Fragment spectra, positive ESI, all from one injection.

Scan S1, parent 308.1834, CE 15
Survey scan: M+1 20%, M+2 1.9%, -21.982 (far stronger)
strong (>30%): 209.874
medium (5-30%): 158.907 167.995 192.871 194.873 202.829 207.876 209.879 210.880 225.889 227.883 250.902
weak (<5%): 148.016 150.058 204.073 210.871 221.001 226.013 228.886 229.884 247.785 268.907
Ion formula probably C15H27NNaO4+. This ion alone may not settle the call. Some main peaks are unassigned, so the spectrum may be mixed. It comes off at 5.4 min.

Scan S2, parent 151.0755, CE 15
strong (>30%): 105.070 [C8H9+ loss of CH2O2] 107.051 [C7H7O+ loss of C2H4O] 108.057 123.079 [C8H11O+ loss of CO] 151.074 [C9H11O2+ (precursor)]
medium (5-30%): 101.041 103.056 106.071 124.082 128.062 133.066 [C9H9O+ loss of H2O]
Ion C9H11O2+, likely [M+H]+ of C9H10O2; structure open. The spectrum may be mixed. It comes off at 5.5 min.

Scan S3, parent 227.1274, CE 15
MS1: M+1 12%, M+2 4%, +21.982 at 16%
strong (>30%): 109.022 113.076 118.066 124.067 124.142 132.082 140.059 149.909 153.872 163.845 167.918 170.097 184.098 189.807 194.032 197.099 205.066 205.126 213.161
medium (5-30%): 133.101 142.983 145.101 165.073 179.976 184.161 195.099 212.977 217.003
Ion formula probably C12H19O4+. Possibly formed in the source. Some main peaks are unassigned, so the spectrum may be mixed. It comes off at 5.3 min.

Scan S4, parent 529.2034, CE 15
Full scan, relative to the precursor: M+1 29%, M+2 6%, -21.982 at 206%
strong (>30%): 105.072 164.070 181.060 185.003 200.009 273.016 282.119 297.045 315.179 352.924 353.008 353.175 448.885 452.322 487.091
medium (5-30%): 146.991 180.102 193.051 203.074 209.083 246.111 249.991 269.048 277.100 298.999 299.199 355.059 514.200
Ion formula probably C26H34NaO10+. A better scan would help confirm this. Some main peaks are unassigned, so the spectrum may be mixed. It comes off at 5.6 min.

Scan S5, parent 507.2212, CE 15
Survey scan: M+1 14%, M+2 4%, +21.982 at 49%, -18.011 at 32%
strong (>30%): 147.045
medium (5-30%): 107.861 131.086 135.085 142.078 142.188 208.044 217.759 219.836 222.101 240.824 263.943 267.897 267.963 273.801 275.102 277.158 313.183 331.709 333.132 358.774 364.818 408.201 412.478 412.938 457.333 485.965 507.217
Ion formula probably C26H35O10+. This ion alone may not settle the call. Some main peaks are unassigned, so the spectrum may be mixed. It comes off at 5.6 min.

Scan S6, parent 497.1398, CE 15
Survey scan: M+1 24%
strong (>30%): 321.109 [C18H18NaO4+ loss of C6H8O6]
medium (5-30%): 141.072 151.071 151.079 182.082 277.072 [C14H13O6+] 279.271 321.069 321.171 322.111 323.112 350.899 357.857 373.111 414.230 420.992
weak (<5%): 119.086 [C9H11+] 147.997 181.016 224.104 278.243 309.059 318.997 327.816 394.724 447.519 451.702 479.141
Ion formula probably C24H26NaO10+. A better scan would help confirm this. It comes off at 5.5 min.

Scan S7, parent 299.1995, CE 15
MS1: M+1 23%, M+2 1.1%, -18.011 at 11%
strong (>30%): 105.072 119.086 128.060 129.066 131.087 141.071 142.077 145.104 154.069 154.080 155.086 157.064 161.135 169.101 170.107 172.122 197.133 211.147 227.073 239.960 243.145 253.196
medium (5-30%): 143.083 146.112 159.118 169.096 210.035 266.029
The ion is C20H27O2+. Some main peaks are unassigned, so the spectrum may be mixed. It comes off at 5.3 min.

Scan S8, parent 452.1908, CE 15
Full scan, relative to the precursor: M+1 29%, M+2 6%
strong (>30%): 276.158 [C16H22NO3+ loss of C6H8O6]
medium (5-30%): 123.044 [C7H7O2+] 131.048 [C9H7O+] 138.091 [C8H12NO+] 204.067 [C11H10NO3+] 277.163 279.156 389.157 [C21H25O7+ loss of CH5NO2]
weak (<5%): 105.034 140.108 [C8H14NO+] 144.091 149.060 171.083 191.901 223.066 250.125 277.141 386.153 413.263
Ion C22H30NO9+, likely [M+H]+ of C22H29NO9; structure open. Class: Organooxygen compounds. A better scan would help confirm this. It comes off at 5.1 min.

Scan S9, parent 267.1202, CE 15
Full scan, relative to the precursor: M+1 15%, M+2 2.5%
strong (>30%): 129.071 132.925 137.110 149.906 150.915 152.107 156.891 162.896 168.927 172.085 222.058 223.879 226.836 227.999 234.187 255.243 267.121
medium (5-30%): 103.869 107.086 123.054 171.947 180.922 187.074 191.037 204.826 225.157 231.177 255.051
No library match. No formula scored well. By mass alone: 129.071 C10H9+, 107.086 C8H11+. It comes off at 5.1 min.

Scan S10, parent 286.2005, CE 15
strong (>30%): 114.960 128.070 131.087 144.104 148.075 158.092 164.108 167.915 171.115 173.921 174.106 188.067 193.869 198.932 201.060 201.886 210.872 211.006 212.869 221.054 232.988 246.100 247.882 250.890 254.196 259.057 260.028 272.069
Ion formula probably C15H28NO4+. A better scan would help confirm this. Some main peaks are unassigned, so the spectrum may be mixed. The spectrum may be mixed. It comes off at 5.3 min.

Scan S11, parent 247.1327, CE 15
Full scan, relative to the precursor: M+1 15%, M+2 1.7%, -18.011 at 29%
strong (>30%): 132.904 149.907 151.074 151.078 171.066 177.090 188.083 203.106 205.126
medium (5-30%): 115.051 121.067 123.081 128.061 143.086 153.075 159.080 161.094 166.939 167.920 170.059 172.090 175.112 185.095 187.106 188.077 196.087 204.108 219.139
The ion is C15H19O3+. It comes off at 5.6 min.

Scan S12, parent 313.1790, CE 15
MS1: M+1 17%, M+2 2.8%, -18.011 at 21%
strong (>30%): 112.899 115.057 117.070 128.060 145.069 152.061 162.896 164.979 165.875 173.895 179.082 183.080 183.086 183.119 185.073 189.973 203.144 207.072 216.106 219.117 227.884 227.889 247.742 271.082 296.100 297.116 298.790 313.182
Ion formula probably C20H25O3+. A better scan would help confirm this. Some main peaks are unassigned, so the spectrum may be mixed. It comes off at 5.6 min.

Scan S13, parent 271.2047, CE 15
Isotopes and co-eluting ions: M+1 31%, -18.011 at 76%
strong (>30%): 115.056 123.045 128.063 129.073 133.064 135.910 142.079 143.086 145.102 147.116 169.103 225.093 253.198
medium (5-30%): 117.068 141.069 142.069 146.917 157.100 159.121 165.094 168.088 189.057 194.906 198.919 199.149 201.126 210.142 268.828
Ion formula probably C19H27O+. Some main peaks are unassigned, so the spectrum may be mixed. It comes off at 5.3 min.

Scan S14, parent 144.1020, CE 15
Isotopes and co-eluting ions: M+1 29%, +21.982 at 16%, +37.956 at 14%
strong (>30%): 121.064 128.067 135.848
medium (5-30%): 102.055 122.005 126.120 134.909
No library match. No formula scored well. Mass differences fit C3H6 to 102.055. By mass alone: 102.055 C4H8NO2+. It comes off at 5.4 min.

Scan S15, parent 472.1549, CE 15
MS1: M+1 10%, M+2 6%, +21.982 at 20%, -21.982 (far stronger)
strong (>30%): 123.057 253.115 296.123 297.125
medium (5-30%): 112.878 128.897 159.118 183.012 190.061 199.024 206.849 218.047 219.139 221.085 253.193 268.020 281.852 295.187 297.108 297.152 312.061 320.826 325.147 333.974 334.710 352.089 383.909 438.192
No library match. No formula scored well. Mass differences fit C6H8O6 to 296.123. It comes off at 5.3 min.

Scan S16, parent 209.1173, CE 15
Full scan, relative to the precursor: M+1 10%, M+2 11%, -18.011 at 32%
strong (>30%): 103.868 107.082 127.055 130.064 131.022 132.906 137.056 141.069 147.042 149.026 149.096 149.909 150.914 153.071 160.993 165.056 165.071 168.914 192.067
Ion formula probably C12H17O3+. A better scan would help confirm this. Some main peaks are unassigned, so the spectrum may be mixed. It comes off at 5.1 min.

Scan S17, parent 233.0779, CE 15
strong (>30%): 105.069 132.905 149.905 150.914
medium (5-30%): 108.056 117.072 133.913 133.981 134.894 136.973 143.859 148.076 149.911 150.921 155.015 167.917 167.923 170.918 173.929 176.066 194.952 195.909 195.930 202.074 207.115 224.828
Reads as inorganic or metal-containing ion. A better scan would help confirm this. The spectrum may be mixed. It comes off at 5.4 min.

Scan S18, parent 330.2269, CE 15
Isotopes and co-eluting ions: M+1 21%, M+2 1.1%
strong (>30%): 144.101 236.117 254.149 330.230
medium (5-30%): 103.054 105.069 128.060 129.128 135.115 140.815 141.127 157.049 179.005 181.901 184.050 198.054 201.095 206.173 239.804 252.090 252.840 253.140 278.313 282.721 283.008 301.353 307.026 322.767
Ion formula probably C17H32NO5+. A better scan would help confirm this. Some main peaks are unassigned, so the spectrum may be mixed. It comes off at 5.5 min.

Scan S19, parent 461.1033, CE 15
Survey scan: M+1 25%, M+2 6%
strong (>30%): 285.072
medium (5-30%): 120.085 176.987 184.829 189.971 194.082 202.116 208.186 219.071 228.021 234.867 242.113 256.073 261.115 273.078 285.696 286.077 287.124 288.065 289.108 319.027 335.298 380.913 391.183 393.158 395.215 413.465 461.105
Ion formula probably C22H21O11+. A better scan would help confirm this. Some main peaks are unassigned, so the spectrum may be mixed. It comes off at 5.2 min.

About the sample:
Mass spectrometer: Waters SYNAPT G2-S
